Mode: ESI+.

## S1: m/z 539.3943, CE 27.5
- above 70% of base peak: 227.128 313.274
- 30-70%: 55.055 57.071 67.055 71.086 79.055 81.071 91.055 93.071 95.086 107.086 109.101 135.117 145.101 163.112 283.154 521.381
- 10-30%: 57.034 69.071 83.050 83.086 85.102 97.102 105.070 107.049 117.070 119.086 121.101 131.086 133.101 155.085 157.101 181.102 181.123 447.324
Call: Best ion formula, uncertain: C31H55O7+.
Annotated peaks: 55.055 C4H7+; 57.034 C3H5O+; 57.071 C4H9+; 67.055 C5H7+; 69.071 C5H9+; 71.086 C5H11+; 79.055 C6H7+; 81.071 C6H9+; 83.050 C5H7O+; 83.086 C6H11+; 85.102 C6H13+; 91.055 C7H7+; 93.071 C7H9+; 95.086 C7H11+; 97.102 C7H13+; 105.070 C8H9+; 107.049 C7H7O+; 107.086 C8H11+; 109.101 C8H13+; 117.070 C9H9+; 119.086 C9H11+; 121.101 C9H13+; 131.086 C10H11+; 133.101 C10H13+; 135.117 C10H15+; 145.101 C11H13+; 155.085 C12H11+; 157.101 C12H13+; 163.112 C11H15O+; 181.102 C14H13+; 181.123 C11H17O2+; 227.128 C12H19O4+; 283.154 C15H23O5+; 313.274 C19H37O3+

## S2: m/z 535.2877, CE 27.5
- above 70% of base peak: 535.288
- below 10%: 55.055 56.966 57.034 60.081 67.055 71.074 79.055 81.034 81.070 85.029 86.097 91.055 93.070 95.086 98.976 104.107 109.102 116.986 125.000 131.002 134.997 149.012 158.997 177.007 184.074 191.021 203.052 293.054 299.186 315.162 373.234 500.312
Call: Small ions: 109.102 C8H13+, 104.107 C5H14NO+, 95.086 C7H11+, 93.070 C7H9+, 91.055 C7H7+, 86.097 C5H12N+, 79.055 C6H7+. Often a marker: 104.107 (choline); isomers are possible.

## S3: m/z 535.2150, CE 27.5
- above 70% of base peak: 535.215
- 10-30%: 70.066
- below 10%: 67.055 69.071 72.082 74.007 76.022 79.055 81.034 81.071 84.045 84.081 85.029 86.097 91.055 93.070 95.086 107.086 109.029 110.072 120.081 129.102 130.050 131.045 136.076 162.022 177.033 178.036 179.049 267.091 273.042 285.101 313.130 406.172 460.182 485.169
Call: Small ions: 136.076 C8H10NO+, 130.050 C5H8NO3+, 129.102 C6H13N2O+, 120.081 C8H10N+, 110.072 C5H8N3+, 109.029 C6H5O2+, 107.086 C8H11+, 95.086 C7H11+, 93.070 C7H9+, 91.055 C7H7+, 86.097 C5H12N+, 85.029 C4H5O2+, 84.081 C5H10N+, 81.034 C5H5O+, 79.055 C6H7+. Often a marker: 136.076 (tyrosine immonium), 120.081 (phenylalanine immonium), 91.055 (benzyl or tropylium); isomers are possible.

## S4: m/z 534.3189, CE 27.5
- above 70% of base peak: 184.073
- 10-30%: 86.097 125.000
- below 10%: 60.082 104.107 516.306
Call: Likely the lipid PC 18:2 (C26H48NO8P, [M+H]+).
Annotated peaks: 60.082 C3H10N+; 86.097 C5H12N+; 125.000 C2H6O4P+; 184.073 C5H15NO4P+

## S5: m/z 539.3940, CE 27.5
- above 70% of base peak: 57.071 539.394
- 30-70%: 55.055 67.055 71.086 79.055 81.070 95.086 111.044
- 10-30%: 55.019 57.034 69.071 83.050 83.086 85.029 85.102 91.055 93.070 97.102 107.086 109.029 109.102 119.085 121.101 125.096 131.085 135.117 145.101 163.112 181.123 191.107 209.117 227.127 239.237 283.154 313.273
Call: Best ion formula, uncertain: C31H55O7+.
Annotated peaks: 55.019 C3H3O+; 55.055 C4H7+; 57.034 C3H5O+; 57.071 C4H9+; 67.055 C5H7+; 69.071 C5H9+; 71.086 C5H11+; 79.055 C6H7+; 81.070 C6H9+; 83.050 C5H7O+; 83.086 C6H11+; 85.029 C4H5O2+; 85.102 C6H13+; 91.055 C7H7+; 93.070 C7H9+; 95.086 C7H11+; 97.102 C7H13+; 107.086 C8H11+; 109.029 C6H5O2+; 109.102 C8H13+; 111.044 C6H7O2+; 119.085 C9H11+; 121.101 C9H13+; 125.096 C8H13O+; 131.085 C10H11+; 135.117 C10H15+; 145.101 C11H13+; 163.112 C11H15O+; 181.123 C11H17O2+; 191.107 C12H15O2+; 209.117 C12H17O3+; 227.127 C12H19O4+; 239.237 C16H31O+; 283.154 C15H23O5+; 313.273 C19H37O3+; 539.394 precursor

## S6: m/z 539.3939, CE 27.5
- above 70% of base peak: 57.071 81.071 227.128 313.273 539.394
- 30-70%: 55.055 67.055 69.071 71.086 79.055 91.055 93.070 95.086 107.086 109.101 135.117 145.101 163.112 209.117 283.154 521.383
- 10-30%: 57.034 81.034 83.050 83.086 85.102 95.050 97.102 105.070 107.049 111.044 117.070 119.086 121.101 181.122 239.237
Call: Best ion formula, uncertain: C31H55O7+.
Annotated peaks: 55.055 C4H7+; 57.034 C3H5O+; 57.071 C4H9+; 67.055 C5H7+; 69.071 C5H9+; 71.086 C5H11+; 79.055 C6H7+; 81.034 C5H5O+; 81.071 C6H9+; 83.050 C5H7O+; 83.086 C6H11+; 85.102 C6H13+; 91.055 C7H7+; 93.070 C7H9+; 95.050 C6H7O+; 95.086 C7H11+; 97.102 C7H13+; 105.070 C8H9+; 107.049 C7H7O+; 107.086 C8H11+; 109.101 C8H13+; 111.044 C6H7O2+; 117.070 C9H9+; 119.086 C9H11+; 121.101 C9H13+; 135.117 C10H15+; 145.101 C11H13+; 163.112 C11H15O+; 181.122 C11H17O2+; 209.117 C12H17O3+; 227.128 C12H19O4+; 239.237 C16H31O+; 283.154 C15H23O5+; 313.273 C19H37O3+; 521.383 C31H53O6+ (H2O lost); 539.394 precursor

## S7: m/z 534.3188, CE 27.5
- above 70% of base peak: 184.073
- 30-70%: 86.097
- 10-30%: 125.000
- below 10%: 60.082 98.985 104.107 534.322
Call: Likely the lipid PC 18:2 (C26H48NO8P, [M+H]+).
Annotated peaks: 60.082 C3H10N+; 86.097 C5H12N+; 104.107 C5H14NO+; 125.000 C2H6O4P+; 184.073 C5H15NO4P+; 534.322 precursor

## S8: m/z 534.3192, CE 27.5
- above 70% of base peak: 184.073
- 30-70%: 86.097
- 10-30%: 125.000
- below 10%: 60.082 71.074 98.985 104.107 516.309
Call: Likely the lipid PC 18:2 (C26H48NO8P, [M+H]+).
Annotated peaks: 60.082 C3H10N+; 86.097 C5H12N+; 125.000 C2H6O4P+; 184.073 C5H15NO4P+

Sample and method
Species named by the depositors: Vachellia farnesiana
Mass spectrometer: Q Exactive
Study: Reference metabolome of Vachellia farnesiana, several tissues, redundant spectra removed
